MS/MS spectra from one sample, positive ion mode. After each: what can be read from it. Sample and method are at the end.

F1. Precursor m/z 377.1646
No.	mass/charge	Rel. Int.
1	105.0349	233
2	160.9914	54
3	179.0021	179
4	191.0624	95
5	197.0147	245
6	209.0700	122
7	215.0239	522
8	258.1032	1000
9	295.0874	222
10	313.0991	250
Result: Formula candidates: C18H25N4O3S+ 0.15. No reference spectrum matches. tR 274 s.

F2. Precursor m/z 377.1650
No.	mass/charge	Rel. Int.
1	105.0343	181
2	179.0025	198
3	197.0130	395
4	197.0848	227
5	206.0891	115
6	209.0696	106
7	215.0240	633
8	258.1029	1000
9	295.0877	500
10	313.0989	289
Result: Formula candidates: C18H25N4O3S+ 0.19. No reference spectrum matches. tR 276 s.

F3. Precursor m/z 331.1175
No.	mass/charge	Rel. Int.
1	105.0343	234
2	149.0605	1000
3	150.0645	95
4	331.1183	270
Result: Ion C16H20NaO6+, likely [M+Na]+ of C16H20O6; structure open. (p = 0.84). tR 286 s.
Candidates for C16H20O6 [M+Na]+, with the chance of each: 2-[2-(2-prop-2-enoyloxyethoxy)ethoxy]ethyl benzoate, C=CC(=O)OCCOCCOCCOC(=O)c1ccccc1, p=9% | CCOC(=O)CC1(C2(c3ccccc3)OCCO2)OCCO1, p=8% | other, p=83%

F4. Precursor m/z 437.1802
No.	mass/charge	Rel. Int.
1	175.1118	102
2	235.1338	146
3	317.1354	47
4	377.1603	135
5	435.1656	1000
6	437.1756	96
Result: Precursor loses C2H4O2 to 377.1603. Ion C20H30NaO9+, likely [M+Na]+ of C20H30O9; structure open. tR 286 s.

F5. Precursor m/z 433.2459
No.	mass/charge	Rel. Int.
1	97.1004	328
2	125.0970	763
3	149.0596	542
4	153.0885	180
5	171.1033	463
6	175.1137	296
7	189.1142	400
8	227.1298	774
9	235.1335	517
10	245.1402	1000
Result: Best ion formula, uncertain: C21H37O9+. tR 290 s.

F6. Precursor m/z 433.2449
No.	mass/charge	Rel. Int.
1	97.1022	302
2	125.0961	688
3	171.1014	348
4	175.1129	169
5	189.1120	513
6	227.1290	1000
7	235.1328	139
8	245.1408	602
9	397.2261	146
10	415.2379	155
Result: Reads as magnesium adduct ion (MgC18H39N3O5S+). (p = 0.54). tR 294 s.

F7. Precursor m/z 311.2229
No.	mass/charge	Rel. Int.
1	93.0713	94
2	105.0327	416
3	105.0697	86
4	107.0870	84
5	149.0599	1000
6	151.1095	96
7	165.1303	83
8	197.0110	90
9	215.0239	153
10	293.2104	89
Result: Ion C18H31O4+, likely [M+H]+ of C18H30O4; structure open. (p = 0.75). tR 295 s.

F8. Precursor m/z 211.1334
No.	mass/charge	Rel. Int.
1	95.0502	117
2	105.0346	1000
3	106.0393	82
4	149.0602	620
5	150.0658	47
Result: Ion C12H19O3+, likely [M+H]+ of C12H18O3; structure open. This scan alone may not settle the call. (p = 0.90). tR 296 s.

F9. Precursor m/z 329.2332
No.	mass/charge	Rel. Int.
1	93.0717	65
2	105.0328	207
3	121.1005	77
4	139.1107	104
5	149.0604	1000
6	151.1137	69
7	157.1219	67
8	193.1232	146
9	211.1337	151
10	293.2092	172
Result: A weak lead: FA 18:2;O3, C18H32O5, [M+H]+. (p = 0.56). tR 298 s.

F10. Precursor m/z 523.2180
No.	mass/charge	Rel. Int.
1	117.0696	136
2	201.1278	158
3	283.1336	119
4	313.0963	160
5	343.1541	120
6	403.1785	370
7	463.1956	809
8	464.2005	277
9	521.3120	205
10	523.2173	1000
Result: Precursor loses C2H4O2 to 463.1956, C6H12O6 to 343.1541. Best ion formula, uncertain: C24H36NaO11+. This scan alone may not settle the call. (p = 0.79). tR 299 s.

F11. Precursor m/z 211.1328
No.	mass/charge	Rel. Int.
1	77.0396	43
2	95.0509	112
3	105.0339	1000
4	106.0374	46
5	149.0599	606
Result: Ion C12H19O3+, likely [M+H]+ of C12H18O3; structure open. (p = 0.85). tR 301 s.

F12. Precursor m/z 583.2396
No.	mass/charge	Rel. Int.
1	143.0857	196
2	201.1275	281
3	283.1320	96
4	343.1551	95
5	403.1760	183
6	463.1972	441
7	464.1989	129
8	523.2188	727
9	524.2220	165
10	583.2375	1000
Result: Precursor loses C2H4O2 to 523.2188, C6H12O6 to 403.1760. Best ion formula, uncertain: C26H40NaO13+. (p = 0.58). tR 301 s.

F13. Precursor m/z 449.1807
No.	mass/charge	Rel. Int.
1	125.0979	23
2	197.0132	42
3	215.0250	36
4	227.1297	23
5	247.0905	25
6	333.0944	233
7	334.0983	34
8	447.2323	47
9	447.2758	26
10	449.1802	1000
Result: Best ion formula, uncertain: C21H30NaO9+. This scan alone may not settle the call. (p = 0.88). tR 301 s.

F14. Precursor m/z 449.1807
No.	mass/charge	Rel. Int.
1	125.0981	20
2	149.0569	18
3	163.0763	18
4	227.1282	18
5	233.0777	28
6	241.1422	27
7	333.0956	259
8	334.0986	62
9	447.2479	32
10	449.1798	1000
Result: Best ion formula, uncertain: C21H30NaO9+. This scan alone may not settle the call. (p = 0.82). tR 302 s.

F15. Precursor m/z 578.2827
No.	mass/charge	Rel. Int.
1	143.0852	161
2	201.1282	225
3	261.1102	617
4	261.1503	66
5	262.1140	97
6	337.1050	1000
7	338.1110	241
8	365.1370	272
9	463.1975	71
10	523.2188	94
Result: Ion formula C26H44NO13+; adduct and structure open. This scan alone may not settle the call. (p = 0.92). tR 306 s.

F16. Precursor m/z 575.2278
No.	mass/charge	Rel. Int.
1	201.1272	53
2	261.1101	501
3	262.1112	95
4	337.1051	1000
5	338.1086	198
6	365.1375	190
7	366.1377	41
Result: Best ion formula, uncertain: C31H36NaO9+. (p = 0.60). tR 306 s.

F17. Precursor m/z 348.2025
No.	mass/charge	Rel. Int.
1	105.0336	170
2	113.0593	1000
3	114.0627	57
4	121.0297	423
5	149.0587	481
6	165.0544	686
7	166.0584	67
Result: Likely Tetraethylene glycol dimethacrylate, C=C(C)C(=O)OCCOCCOCCOCCOC(=O)C(=C)C (C16H26O7, [M+NH4]+). (p = 0.76). tR 310 s.
Candidates for C16H26O7 [M+NH4]+, with the chance of each: Tetraethylene glycol dimethacrylate, C=C(C)C(=O)OCCOCCOCCOCCOC(=O)C(=C)C, p=76% | other, p=24%

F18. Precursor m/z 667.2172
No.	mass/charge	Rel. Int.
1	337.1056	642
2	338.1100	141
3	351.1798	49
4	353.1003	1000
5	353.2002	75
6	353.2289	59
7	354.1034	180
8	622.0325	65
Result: Formula candidates: C38H35O11+ 0.18. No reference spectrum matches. tR 311 s.

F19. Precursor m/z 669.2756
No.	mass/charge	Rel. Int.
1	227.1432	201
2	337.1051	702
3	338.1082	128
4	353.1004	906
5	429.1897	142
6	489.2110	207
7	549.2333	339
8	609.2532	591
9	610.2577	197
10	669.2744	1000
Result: Precursor loses C2H4O2 to 609.2532, C6H12O6 to 489.2110. Best ion formula, uncertain: C30H46NaO15+. (p = 0.69). tR 315 s.

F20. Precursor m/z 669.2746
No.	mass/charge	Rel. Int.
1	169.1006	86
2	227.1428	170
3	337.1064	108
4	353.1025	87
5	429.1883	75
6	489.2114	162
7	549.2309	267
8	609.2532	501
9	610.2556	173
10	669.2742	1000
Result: Precursor loses C2H4O2 to 609.2532, C6H12O6 to 489.2114. Best ion formula, uncertain: C30H46NaO15+. This scan alone may not settle the call. (p = 0.73). tR 317 s.

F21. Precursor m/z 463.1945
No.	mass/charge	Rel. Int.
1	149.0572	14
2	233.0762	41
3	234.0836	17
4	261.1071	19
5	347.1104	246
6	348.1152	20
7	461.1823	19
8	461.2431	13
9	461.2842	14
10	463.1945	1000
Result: Peaks explained: 347.1104 C16H20NaO7+, 233.0762 C11H14NaO4+. Ion C22H32NaO9+, likely [M+Na]+ of C22H32O9; structure open. (p = 0.87). tR 320 s.

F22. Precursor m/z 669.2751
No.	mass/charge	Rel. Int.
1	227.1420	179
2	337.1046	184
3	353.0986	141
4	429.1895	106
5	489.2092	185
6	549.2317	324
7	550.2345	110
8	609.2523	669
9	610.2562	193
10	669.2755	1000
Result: Precursor loses C2H4O2 to 609.2523, C6H12O6 to 489.2092. Ion C30H46NaO15+, likely [M+Na]+ of C30H46O15; structure open. This scan alone may not settle the call. (p = 0.70). tR 321 s.

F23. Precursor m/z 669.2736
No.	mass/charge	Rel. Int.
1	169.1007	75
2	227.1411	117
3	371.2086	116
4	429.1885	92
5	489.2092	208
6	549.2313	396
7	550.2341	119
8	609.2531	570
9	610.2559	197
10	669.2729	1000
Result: Precursor loses C2H4O2 to 609.2531, C6H12O6 to 489.2092. Ion C30H46NaO15+, likely [M+Na]+ of C30H46O15; structure open. This scan alone may not settle the call. (p = 0.71). tR 326 s.

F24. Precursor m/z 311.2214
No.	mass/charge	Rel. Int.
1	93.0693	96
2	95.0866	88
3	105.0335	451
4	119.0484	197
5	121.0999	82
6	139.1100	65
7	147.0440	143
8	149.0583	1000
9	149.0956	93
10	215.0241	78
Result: Ion formula C18H31O4+; adduct and structure open. This scan alone may not settle the call. (p = 0.96). tR 327 s.

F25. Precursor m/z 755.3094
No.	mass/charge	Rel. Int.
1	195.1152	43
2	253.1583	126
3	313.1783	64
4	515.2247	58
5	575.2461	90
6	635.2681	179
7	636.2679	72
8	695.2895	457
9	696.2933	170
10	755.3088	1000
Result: Precursor loses C2H4O2 to 695.2895, C6H12O6 to 575.2461. Main product ions: 575.2461 C28H40NaO11+, 515.2247 C26H36NaO9+. Best ion formula, uncertain: C34H52NaO17+. (p = 0.67). tR 330 s.

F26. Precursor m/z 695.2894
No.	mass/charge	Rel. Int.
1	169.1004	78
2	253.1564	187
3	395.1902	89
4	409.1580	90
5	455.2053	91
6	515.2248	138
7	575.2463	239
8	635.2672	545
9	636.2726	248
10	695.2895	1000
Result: Precursor loses C2H4O2 to 635.2672, C6H12O6 to 515.2248. Ion C32H48NaO15+, likely [M+Na]+ of C32H48O15; structure open. This scan alone may not settle the call. (p = 0.75). tR 332 s.

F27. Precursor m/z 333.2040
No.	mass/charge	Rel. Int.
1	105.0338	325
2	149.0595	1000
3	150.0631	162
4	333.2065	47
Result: Best ion formula, uncertain: C20H29O4+. This scan alone may not settle the call. (p = 0.80). tR 333 s.

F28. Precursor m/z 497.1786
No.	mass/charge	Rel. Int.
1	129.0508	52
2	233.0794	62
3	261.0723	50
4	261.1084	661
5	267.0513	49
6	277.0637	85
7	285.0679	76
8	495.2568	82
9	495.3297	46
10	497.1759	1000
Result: Ion C25H30NaO9+, likely [M+Na]+ of C25H30O9; structure open. This scan alone may not settle the call. (p = 0.87). tR 334 s.

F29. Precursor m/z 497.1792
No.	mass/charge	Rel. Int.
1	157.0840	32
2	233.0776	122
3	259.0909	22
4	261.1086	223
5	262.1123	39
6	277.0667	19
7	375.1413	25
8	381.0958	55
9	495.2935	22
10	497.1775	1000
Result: Ion C25H30NaO9+, likely [M+Na]+ of C25H30O9; structure open. This scan alone may not settle the call. (p = 0.87). tR 336 s.

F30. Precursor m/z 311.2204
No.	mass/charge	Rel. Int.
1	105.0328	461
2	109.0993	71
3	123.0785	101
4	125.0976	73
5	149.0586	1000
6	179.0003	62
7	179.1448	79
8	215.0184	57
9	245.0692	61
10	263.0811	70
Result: Ion C18H31O4+, likely [M+H]+ of C18H30O4; structure open. (p = 0.74). tR 337 s.

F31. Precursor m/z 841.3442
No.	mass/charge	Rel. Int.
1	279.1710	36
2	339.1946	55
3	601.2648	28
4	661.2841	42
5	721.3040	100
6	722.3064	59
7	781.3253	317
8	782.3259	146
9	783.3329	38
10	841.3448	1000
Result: Precursor loses C2H4O2 to 781.3253, C6H12O6 to 661.2841. Formula: undetermined. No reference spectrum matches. tR 339 s.

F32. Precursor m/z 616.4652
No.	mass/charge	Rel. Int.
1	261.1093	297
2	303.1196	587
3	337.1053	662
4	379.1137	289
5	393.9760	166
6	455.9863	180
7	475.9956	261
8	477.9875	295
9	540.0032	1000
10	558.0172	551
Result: Best ion formula, uncertain: C30H66NO11+. This ion alone may not settle the call. Some main peaks are unassigned, so the spectrum may be mixed. tR 339 s.

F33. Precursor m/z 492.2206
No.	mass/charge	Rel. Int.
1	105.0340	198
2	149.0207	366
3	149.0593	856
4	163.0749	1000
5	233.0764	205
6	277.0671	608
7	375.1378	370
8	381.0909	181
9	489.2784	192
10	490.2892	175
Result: Best ion formula, uncertain: C25H34NO9+. This ion alone may not settle the call. tR 343 s.

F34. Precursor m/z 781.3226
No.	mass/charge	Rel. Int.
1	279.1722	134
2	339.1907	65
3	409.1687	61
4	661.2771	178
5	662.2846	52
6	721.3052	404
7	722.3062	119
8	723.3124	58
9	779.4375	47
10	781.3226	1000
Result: Precursor loses C2H4O2 to 721.3052. Ion C36H54NaO17+, likely [M+Na]+ of C36H54O17; structure open. This scan alone may not settle the call. (p = 0.79). tR 344 s.

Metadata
Species: Homo sapiens
Instrument: maXis
Preparation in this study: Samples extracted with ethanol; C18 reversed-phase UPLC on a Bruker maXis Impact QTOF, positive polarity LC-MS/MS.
Material: skin swab
Clinical group: healthy late preterm infant
Method: C18 RP-UPLC maXis Impact positive mode
